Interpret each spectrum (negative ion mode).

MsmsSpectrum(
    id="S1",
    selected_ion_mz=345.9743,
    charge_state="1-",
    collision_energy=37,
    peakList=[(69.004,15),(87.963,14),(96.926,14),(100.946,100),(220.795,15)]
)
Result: Reads as inorganic or metal-containing ion. Retention time: 721 s.

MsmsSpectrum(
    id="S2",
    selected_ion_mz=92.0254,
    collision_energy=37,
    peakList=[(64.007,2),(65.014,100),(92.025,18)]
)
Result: Neutral losses: HCN to 65.014. C4H2N3-; most likely C4H3N3 as [M-H]-. No structure assigned. Class: Organonitrogen compounds. Retention time: 723 s.
Structure candidates for C4H3N3 [M-H]-, most likely first: 2-(aminomethylidene)propanedinitrile, N#CC(C#N)=CN, p=47% | 2-aminobut-2-enedinitrile, N#CC=C(N)C#N, p=5% | 1H-pyrazole-4-carbonitrile, N#Cc1cn[nH]c1, p=4% | not listed, p=44%

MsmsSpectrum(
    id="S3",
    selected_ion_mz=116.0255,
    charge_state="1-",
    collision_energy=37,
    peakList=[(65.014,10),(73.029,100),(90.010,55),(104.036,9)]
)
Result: Ion formula probably C6H2N3-. Some main peaks are unassigned, so the spectrum may be mixed. The spectrum may be mixed. Retention time: 724 s.

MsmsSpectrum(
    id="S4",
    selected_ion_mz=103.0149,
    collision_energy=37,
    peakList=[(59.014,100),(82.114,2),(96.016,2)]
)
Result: C2H3N2O3-; most likely C2H4N2O3 as [M-H]-. No structure assigned. The spectrum may be mixed. Retention time: 724 s.

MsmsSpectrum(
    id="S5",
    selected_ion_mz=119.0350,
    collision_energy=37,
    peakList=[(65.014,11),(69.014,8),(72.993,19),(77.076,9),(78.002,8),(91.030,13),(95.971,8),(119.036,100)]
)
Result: Neutral losses: C2H6O to 72.993. The ion is C4H7O4-. Retention time: 725 s.

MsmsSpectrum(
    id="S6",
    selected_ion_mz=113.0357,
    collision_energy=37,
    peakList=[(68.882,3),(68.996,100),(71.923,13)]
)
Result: C4H5N2O2-; most likely C4H6N2O2 as [M-H]-. No structure assigned. Some main peaks are unassigned, so the spectrum may be mixed. The spectrum may be mixed. Retention time: 726 s.

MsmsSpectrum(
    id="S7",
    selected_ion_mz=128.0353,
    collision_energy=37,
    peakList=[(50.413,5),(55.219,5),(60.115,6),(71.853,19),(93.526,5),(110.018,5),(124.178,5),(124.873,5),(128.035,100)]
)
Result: The ion is C5H6NO3-. This scan alone may not settle the call. Retention time: 727 s.

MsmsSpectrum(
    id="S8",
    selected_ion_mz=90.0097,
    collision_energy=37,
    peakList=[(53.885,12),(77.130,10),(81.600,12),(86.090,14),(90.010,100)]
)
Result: Ion formula probably C4N3-. This ion alone may not settle the call. Retention time: 731 s.

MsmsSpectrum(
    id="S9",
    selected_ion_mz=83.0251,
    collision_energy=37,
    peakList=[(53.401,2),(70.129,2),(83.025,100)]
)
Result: Ion formula probably C3H3N2O-. This scan alone may not settle the call. Retention time: 732 s.

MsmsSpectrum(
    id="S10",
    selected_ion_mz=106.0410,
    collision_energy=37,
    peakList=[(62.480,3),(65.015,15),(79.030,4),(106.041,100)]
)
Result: Neutral losses: HCN to 79.030. Peaks explained: 79.030 C4H3N2-, 65.015 C3HN2-. The ion is C5H4N3-. Retention time: 733 s.

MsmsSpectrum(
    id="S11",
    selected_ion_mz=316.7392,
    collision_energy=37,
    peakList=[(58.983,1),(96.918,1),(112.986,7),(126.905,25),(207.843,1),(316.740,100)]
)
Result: Reads as inorganic or metal-containing ion. Retention time: 734 s.

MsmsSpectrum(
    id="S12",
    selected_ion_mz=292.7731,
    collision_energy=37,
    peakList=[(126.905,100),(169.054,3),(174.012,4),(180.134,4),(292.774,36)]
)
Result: Reads as inorganic or metal-containing ion. Retention time: 734 s.

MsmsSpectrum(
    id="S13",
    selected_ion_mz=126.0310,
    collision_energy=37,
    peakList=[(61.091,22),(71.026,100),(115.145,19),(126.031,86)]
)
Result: C4H4N3O2-; most likely C4H5N3O2 as [M-H]-. No structure assigned. The spectrum may be mixed. Retention time: 736 s.
Structure candidates for C4H5N3O2 [M-H]-, most likely first: 2,4-dihydro-1H-1,2,5-triazepine-3,7-dione, O=C1C=NCC(=O)NN1, p=8% | 5-Aminouracil, Nc1c[nH]c(=O)[nH]c1=O, p=4% | not listed, p=88%

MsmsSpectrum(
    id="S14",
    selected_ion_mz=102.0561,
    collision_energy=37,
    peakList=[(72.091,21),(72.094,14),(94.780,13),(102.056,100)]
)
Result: Ion formula probably C4H8NO2-. Retention time: 738 s.

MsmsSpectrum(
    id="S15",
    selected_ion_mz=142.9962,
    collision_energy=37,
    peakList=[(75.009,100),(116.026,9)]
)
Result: Ion formula probably C3H4NaO5-. This ion alone may not settle the call. Retention time: 738 s.

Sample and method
Species: Mus musculus
Mass spectrometer: Thermo Q Exactive Plus Orbitrap
Study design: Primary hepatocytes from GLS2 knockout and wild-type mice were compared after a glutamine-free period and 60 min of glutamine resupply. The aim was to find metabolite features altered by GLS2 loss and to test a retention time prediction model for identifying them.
This injection: genotype: GLS2 knockout; material: primary hepatocytes; treatment: 5 mM glutamine resupply after glutamine-free medium; time: 60 min after glutamine; chromatography: Other; HILICpak VT50 2D column (150 mm x 2.0 mm, 5 µm particle size, Shodex, Japan)
Title: GLS2KO vs WT mouse hepatocytes
